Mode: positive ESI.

{"SpectrumId": 1, "SelectedIonMz": 360.1858, "mz": [105.035,106.038,163.078,164.081,179.004,197.014,215.026], "intensity": [99,7,100,8,4,7,11], "ann": ["C7H5O+","","C10H11O2+","","","",""]}
Assignment: Tentatively Di(propylene glycol) dibenzoate, CC(COCC(C)OC(=O)c1ccccc1)OC(=O)c1ccccc1 (C20H22O5, [M+NH4]+). Class: Benzene and substituted derivatives. Elutes at 408 s.
Chance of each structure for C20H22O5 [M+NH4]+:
- 0.62 Di(propylene glycol) dibenzoate, CC(COCC(C)OC(=O)c1ccccc1)OC(=O)c1ccccc1
- 0.14 2-(2-benzoyloxypropoxy)propyl benzoate, CC(COC(=O)c1ccccc1)OCC(C)OC(=O)c1ccccc1
- 0.06 2-(1-benzoyloxypropan-2-yloxy)propyl benzoate, CC(COC(=O)c1ccccc1)OC(C)COC(=O)c1ccccc1
- 0.04 3-(3-benzoyloxypropoxy)propyl benzoate, O=C(OCCCOCCCOC(=O)c1ccccc1)c1ccccc1
- 0.14 not listed

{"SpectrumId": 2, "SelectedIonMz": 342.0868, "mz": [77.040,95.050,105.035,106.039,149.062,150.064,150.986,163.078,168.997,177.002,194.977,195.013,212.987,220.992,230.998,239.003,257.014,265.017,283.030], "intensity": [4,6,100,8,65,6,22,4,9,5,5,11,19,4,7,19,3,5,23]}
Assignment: Unknown. Elutes at 363 s.

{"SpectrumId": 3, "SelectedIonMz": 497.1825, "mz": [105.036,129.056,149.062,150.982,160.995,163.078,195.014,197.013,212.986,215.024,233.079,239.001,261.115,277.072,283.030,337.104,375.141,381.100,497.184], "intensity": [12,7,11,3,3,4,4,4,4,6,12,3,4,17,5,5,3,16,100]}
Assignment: Ion formula C25H30NaO9+; adduct and structure open. A better scan would help confirm this. Elutes at 343 s.

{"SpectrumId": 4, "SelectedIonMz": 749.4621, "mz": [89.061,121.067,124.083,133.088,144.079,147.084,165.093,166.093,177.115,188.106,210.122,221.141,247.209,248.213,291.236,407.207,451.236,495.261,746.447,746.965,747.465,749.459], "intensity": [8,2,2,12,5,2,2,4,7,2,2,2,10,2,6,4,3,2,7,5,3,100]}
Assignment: Small ions: 89.061 C4H9O2+. Commonly read as 89.061 (polyethylene glycol unit), though other structures fit. Elutes at 416 s.

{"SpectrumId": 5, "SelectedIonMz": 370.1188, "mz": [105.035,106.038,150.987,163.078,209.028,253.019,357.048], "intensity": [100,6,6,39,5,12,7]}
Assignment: No confident match or formula. Elutes at 403 s.

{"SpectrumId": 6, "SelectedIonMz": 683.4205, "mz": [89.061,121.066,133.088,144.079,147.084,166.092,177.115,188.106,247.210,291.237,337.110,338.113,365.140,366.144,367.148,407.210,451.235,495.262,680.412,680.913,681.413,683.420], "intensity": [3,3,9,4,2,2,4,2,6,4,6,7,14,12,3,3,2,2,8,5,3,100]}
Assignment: Small ions: 89.061 C4H9O2+. Commonly read as 89.061 (polyethylene glycol unit), though other structures fit. Elutes at 420 s.

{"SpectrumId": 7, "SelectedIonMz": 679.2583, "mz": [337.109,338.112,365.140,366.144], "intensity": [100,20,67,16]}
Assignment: Ion formula probably C38H40NaO10+. This ion alone may not settle the call. Elutes at 395 s.

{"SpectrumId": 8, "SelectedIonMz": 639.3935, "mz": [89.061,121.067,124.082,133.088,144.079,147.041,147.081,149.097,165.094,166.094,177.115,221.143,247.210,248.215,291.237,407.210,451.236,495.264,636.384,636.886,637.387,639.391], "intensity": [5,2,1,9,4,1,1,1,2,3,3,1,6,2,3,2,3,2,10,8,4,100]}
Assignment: Small ions: 89.061 C4H9O2+. Commonly read as 89.061 (polyethylene glycol unit), though other structures fit. Elutes at 419 s.

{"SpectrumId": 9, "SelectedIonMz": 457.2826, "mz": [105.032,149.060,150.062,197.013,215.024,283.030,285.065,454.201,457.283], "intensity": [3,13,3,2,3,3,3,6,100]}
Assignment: Ion formula C22H42NaO8+; adduct and structure open. This ion alone may not settle the call. Elutes at 402 s.

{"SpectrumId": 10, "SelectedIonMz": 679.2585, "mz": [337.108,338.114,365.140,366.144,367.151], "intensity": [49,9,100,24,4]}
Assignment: Ranked ion formulas (unconfirmed): C33H43O15+ (score 0.46, explains 97%). Elutes at 354 s.

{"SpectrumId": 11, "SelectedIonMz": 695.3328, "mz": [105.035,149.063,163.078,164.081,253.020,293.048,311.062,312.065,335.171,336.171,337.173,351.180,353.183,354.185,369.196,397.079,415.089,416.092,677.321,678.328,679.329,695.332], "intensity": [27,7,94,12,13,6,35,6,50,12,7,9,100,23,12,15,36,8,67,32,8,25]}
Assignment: Losses from the precursor: H2O to 677.321. Ranked ion formulas (unconfirmed): C39H46F3N2O6+ (score 0.79, explains 100%); C41H47N2O8+ (score 0.16, explains 94%). If right, neutral C39H45F3N2O6, [M+H]+. Elutes at 410 s.

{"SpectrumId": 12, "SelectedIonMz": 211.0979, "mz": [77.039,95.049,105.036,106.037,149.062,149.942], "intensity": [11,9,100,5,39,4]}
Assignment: Ion formula C11H15O4+; adduct and structure open. A better scan would help confirm this. Much of the strong signal is not assigned to this ion. Elutes at 339 s.

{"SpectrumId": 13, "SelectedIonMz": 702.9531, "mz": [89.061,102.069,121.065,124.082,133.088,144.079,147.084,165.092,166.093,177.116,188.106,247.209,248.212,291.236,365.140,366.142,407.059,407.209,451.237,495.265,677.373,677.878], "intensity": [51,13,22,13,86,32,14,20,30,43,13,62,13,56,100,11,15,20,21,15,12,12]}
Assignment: Small ions: 89.061 C4H9O2+. Commonly read as 89.061 (polyethylene glycol unit), though other structures fit. Elutes at 418 s.

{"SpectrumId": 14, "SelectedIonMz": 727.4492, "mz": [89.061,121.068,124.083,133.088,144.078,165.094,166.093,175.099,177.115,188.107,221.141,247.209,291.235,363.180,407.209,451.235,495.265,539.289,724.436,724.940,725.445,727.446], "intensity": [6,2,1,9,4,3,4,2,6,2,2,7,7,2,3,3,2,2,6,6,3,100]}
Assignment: Small ions: 89.061 C4H9O2+. Commonly read as 89.061 (polyethylene glycol unit), though other structures fit. Elutes at 418 s.

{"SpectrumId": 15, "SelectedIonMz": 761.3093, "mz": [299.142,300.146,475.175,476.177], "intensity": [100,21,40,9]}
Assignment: Tentatively Bilirubin glucuronide, C=CC1=C(C)C(=Cc2[nH]c(Cc3[nH]c(C=C4NC(=O)C(C)=C4C=C)c(C)c3CCC(=O)O)c(CCC(=O)OC3OC(C(=O)O)C(O)C(O)C3O)c2C)NC1=O or a related isomer (C39H44N4O12, [M+H]+). Class: Tetrapyrroles and derivatives. Elutes at 328 s.
Chance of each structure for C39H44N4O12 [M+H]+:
- 0.23 Bilirubin glucuronide, C=CC1=C(C)C(=Cc2[nH]c(Cc3[nH]c(C=C4NC(=O)C(C)=C4C=C)c(C)c3CCC(=O)O)c(CCC(=O)OC3OC(C(=O)O)C(O)C(O)C3O)c2C)NC1=O
- 0.21 mono(glucosyluronic acid)bilirubin, C=CC1=C(C)C(=Cc2[nH]c(Cc3[nH]c(C=C4NC(=O)C(C)=C4C=C)c(C)c3CCC(=O)OC3OC(C(=O)O)C(O)C(O)C3O)c(CCC(=O)O)c2C)NC1=O
- 0.03 C=CC1=C(C)C(=Cc2[nH]c(Cc3[nH]c(C=C4NC(=O)C(C)=C4C=C)c(C)c3CCC(=O)O)c(CCC(=O)OC3C(O)C(O)OC(C(=O)O)C3O)c2C)NC1=O
- 0.03 C=CC1=C(C)C(=Cc2[nH]c(Cc3[nH]c(C=C4NC(=O)C(C)=C4C=C)c(C)c3CCC(=O)O)c(CCC(=O)OC3C(O)OC(C(=O)O)C(O)C3O)c2C)NC1=O
- 0.50 not listed

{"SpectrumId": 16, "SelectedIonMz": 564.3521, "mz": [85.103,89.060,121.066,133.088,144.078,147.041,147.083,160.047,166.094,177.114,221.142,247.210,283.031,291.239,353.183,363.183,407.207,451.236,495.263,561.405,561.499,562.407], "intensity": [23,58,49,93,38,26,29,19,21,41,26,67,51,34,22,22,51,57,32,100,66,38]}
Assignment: Small ions: 89.060 C4H9O2+, 85.103 C6H13+. Commonly read as 89.060 (polyethylene glycol unit), though other structures fit. Elutes at 415 s.

{"SpectrumId": 17, "SelectedIonMz": 454.2979, "mz": [149.061,155.011,282.281,313.278,314.280,315.285], "intensity": [3,4,12,100,20,3], "ann": ["","","C18H36NO+","C19H37O3+","",""]}
Assignment: Probably LPE 16:0, C21H44NO7P, as [M+H]+. Elutes at 389 s.

{"SpectrumId": 18, "SelectedIonMz": 360.1845, "mz": [85.029,105.035,106.038,121.032,163.077,164.081,179.070,215.027,339.224,358.304], "intensity": [17,100,6,6,99,11,13,6,5,6], "ann": ["C4H5O2+","C7H5O+","","","C10H11O2+","","C10H11O3+","","",""]}
Assignment: Tentatively Di(propylene glycol) dibenzoate, CC(COCC(C)OC(=O)c1ccccc1)OC(=O)c1ccccc1 (C20H22O5, [M+NH4]+). Class: Benzene and substituted derivatives. Elutes at 355 s.
Chance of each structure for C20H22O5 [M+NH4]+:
- 0.61 Di(propylene glycol) dibenzoate, CC(COCC(C)OC(=O)c1ccccc1)OC(=O)c1ccccc1
- 0.14 2-(2-benzoyloxypropoxy)propyl benzoate, CC(COC(=O)c1ccccc1)OCC(C)OC(=O)c1ccccc1
- 0.06 2-(1-benzoyloxypropan-2-yloxy)propyl benzoate, CC(COC(=O)c1ccccc1)OC(C)COC(=O)c1ccccc1
- 0.04 3-(3-benzoyloxypropoxy)propyl benzoate, O=C(OCCCOCCCOC(=O)c1ccccc1)c1ccccc1
- 0.15 not listed

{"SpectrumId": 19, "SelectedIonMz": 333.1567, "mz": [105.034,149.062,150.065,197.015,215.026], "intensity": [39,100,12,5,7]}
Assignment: Ranked ion formulas (unconfirmed): C16H21N4O4+ (score 0.18, explains 73%). Elutes at 372 s.

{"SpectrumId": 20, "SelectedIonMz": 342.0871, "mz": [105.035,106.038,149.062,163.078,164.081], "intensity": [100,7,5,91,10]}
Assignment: No confident match or formula. Elutes at 402 s.

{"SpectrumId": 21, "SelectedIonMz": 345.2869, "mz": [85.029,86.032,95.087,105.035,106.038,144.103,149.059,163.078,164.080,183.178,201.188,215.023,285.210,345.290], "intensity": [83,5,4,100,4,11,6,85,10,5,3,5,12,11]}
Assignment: Ion formula probably C19H38NO4+. The selected precursor is its M+1 isotope peak. Elutes at 342 s.

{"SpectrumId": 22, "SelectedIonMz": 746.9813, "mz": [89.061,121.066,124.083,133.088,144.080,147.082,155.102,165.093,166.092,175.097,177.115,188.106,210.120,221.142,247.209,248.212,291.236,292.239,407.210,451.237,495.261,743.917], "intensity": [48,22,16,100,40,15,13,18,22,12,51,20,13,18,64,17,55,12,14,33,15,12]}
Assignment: Small ions: 89.061 C4H9O2+. Commonly read as 89.061 (polyethylene glycol unit), though other structures fit. Elutes at 417 s.

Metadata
Organism: Homo sapiens
MS platform: maXis
Preparation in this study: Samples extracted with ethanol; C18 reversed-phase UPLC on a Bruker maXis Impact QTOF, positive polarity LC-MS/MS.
Clinical group: healthy late preterm infant
Material: feces
Method: C18 RP-UPLC maXis Impact positive mode
Repository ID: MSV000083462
